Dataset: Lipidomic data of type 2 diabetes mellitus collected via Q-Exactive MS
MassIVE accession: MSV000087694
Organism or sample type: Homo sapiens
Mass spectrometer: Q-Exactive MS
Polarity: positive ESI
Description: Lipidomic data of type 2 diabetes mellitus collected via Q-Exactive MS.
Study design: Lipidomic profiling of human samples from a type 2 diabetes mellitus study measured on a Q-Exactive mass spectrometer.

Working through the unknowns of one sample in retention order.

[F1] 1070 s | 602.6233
55.055 (19)(C4H7+) 57.071 (90)(C4H9+)
66.955 (14) 66.959 (46)
67.055 (26)(C5H7+) 69.071 (53)(C5H9+)
71.086 (95)(C5H11+) 81.070 (31)(C6H9+)
83.086 (27)(C6H11+) 85.102 (55)(C6H13+)
95.086 (35)(C7H11+) 97.102 (16)(C7H13+)
109.101 (24)(C8H13+) 338.378 (21)(C23H48N+)
340.393 (251) 341.398 (20)
408.419 (37) 422.436 (36)(C28H56NO+ (loss of C13H24))
436.450 (29) 450.467 (20)
478.497 (15) 602.623 (1000)(C41H80NO+ precursor)
ID: Ion formula probably C41H80NO+. Likely class: Fatty Acyls.
Candidates for C41H79NO [M+H]+, with the chance of each: CCCCCC=CCC=CCCCCCCCC(=O)NCCCCCCCCCCCCCCCCCCCCCCC (in silico) 0.08 | CCCCCC=CCC=CCCCCCCCC(=O)N(C)CCCCCCCCCCCCCCCCCCCCCC (in silico) 0.05 | something else 0.87

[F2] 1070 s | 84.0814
53.003 (176) 53.039 (55)(C4H5+ (loss of CH5N))
55.055 (1000)(C4H7+ (loss of CH3N)) 56.058 (65)
84.082 (271)(C5H10N+ precursor)
ID: Ion formula probably C5H10N+.

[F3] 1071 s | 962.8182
67.055 (97)(C5H7+) 69.071 (41)(C5H9+)
79.055 (45)(C6H7+) 81.070 (155)(C6H9+)
83.086 (269)(C6H11+) 93.070 (125)(C7H9+)
95.086 (121)(C7H11+) 100.112 (1000)
109.102 (51)(C8H13+) 173.132 (43)(C13H17+)
663.515 (44) 664.450 (156)
ID: Ion formula probably C62H108NO6+.

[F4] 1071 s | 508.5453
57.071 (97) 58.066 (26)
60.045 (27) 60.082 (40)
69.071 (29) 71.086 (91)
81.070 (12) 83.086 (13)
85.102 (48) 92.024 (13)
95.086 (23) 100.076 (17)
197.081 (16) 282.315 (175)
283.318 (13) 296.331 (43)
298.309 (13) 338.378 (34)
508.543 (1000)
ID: Low-mass fragments fit 100.076 C5H10NO+, 95.086 C7H11+, 92.024 C4H2N3+, 85.102 C6H13+, 83.086 C6H11+, 81.070 C6H9+, 71.086 C5H11+.

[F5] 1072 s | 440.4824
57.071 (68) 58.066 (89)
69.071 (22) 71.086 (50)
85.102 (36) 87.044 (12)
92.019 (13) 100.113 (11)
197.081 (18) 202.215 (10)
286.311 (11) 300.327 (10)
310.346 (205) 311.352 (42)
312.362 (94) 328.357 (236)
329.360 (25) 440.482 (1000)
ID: Composition C29H62NO+; not identified further.

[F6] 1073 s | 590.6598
55.055 (63)(C4H7+) 57.071 (122)(C4H9+)
69.071 (126)(C5H9+) 71.086 (118)(C5H11+)
83.086 (128)(C6H11+) 85.102 (75)(C6H13+)
92.020 (27) 97.102 (124)(C7H13+)
111.117 (32)(C8H15+) 268.300 (73)(C18H38N+)
284.331 (461) 285.335 (34)
296.331 (28) 312.363 (22)(C21H46N+)
324.362 (135)(C22H46N+) 340.393 (495)
341.397 (42) 590.661 (1000)(C41H84N+ precursor)
ID: Ion formula probably C41H84N+.
Candidates for C41H84N [M]+, with the chance of each: [(Z)-docos-13-enyl]-heptadecyl-dimethylazanium, CCCCCCCCC=CCCCCCCCCCCCC[N+](C)(C)CCCCCCCCCCCCCCCCC 0.12 | CCCCCCCCC=CCCCCCCCC[N+](C)(CCCC)CCCCCCCCCCCCCCCCCC (in silico) 0.09 | something else 0.79

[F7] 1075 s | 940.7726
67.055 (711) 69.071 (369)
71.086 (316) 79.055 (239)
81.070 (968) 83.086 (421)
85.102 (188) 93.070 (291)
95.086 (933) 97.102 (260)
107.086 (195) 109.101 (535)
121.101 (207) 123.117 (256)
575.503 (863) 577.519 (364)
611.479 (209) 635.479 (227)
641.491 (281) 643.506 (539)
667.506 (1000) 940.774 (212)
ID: Low-mass fragments fit 123.117 C9H15+, 121.101 C9H13+, 109.101 C8H13+, 107.086 C8H11+, 97.102 C7H13+, 95.086 C7H11+, 93.070 C7H9+, 85.102 C6H13+, 83.086 C6H11+, 81.070 C6H9+, 79.055 C6H7+, 71.086 C5H11+, 69.071 C5H9+, 67.055 C5H7+.

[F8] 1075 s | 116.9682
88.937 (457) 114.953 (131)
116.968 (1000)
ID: Likely inorganic or metal-containing ion.

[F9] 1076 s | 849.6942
67.055 (161)(C5H7+) 69.071 (61)(C5H9+)
71.086 (60)(C5H11+) 79.055 (29)(C6H7+)
81.071 (202)(C6H9+) 83.086 (87)(C6H11+)
85.102 (32)(C6H13+) 93.070 (58)(C7H9+)
95.086 (164)(C7H11+) 97.102 (40)(C7H13+)
100.112 (62) 107.086 (41)(C8H11+)
109.102 (65)(C8H13+) 121.101 (41)(C9H13+)
123.117 (42)(C9H15+) 263.238 (25)(C18H31O+)
547.469 (68) 550.485 (37)
569.455 (70)(C35H62NaO4+) 599.506 (46)(C39H67O4+)
621.485 (33)(C39H66NaO4+) 849.693 (1000)(C53H94NaO6+ precursor)
ID: Ion formula probably C53H94NaO6+.

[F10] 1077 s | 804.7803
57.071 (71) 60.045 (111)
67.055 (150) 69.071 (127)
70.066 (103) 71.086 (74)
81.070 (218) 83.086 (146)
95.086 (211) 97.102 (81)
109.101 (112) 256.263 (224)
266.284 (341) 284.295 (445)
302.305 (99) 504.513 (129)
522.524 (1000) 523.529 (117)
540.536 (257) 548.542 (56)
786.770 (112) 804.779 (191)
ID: Low-mass fragments fit 109.101 C8H13+, 97.102 C7H13+, 95.086 C7H11+, 83.086 C6H11+, 81.070 C6H9+, 71.086 C5H11+, 70.066 C4H8N+, 69.071 C5H9+, 67.055 C5H7+.

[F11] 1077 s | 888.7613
67.055 (181)(C5H7+) 69.071 (172)(C5H9+)
71.086 (144)(C5H11+) 79.055 (57)(C6H7+)
81.070 (249)(C6H9+) 83.086 (172)(C6H11+)
85.102 (93)(C6H13+) 93.070 (68)(C7H9+)
95.086 (299)(C7H11+) 97.102 (94)(C7H13+)
109.101 (167)(C8H13+) 121.101 (79)(C9H13+)
123.117 (68)(C9H15+) 135.117 (65)(C10H15+)
239.236 (45) 575.503 (171)(C37H67O4+)
577.519 (1000) 578.523 (116)
601.518 (60) 651.747 (72)
ID: Composition C55H102NO7+; not identified further.

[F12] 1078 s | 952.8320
67.055 (40)(C5H7+) 74.097 (91)
81.070 (41)(C6H9+) 83.086 (220)(C6H11+)
100.112 (1000)
ID: Ion formula probably C61H110NO6+.

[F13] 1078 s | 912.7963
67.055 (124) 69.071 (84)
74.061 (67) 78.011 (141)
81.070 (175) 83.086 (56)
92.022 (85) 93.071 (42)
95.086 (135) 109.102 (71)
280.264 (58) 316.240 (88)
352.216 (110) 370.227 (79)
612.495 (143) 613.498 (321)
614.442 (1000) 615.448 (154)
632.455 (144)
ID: Ion formula probably C58H106NO6+. Much of the strong signal is not assigned to this ion.

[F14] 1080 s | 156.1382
58.066 (1000)(C3H8N+ (loss of C6H10O)) 70.066 (52)(C4H8N+ (loss of C5H10O))
96.081 (117)(C6H10N+ (loss of C3H8O)) 98.097 (600)(C6H12N+ (loss of C3H6O))
114.953 (60) 156.138 (660)(C9H18NO+ precursor)
ID: [M+H]+ of C9H17NO; best candidate, uncertain: Triacetonamine, CC1(C)CC(=O)CC(C)(C)N1.
Candidates for C9H17NO [M+H]+, with the chance of each: Triacetonamine, CC1(C)CC(=O)CC(C)(C)N1 0.66 | something else 0.34

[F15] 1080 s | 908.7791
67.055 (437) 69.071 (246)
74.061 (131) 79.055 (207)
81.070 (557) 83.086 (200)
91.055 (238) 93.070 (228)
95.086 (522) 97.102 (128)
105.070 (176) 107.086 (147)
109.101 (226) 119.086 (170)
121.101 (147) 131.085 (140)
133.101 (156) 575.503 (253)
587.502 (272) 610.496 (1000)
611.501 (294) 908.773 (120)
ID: Low-mass fragments fit 133.101 C10H13+, 121.101 C9H13+, 119.086 C9H11+, 109.101 C8H13+, 107.086 C8H11+, 105.070 C8H9+, 97.102 C7H13+, 95.086 C7H11+, 93.070 C7H9+, 91.055 C7H7+, 83.086 C6H11+, 81.070 C6H9+, 79.055 C6H7+, 74.061 C3H8NO+, 69.071 C5H9+, 67.055 C5H7+. Possible markers: 91.055 (benzyl or tropylium).
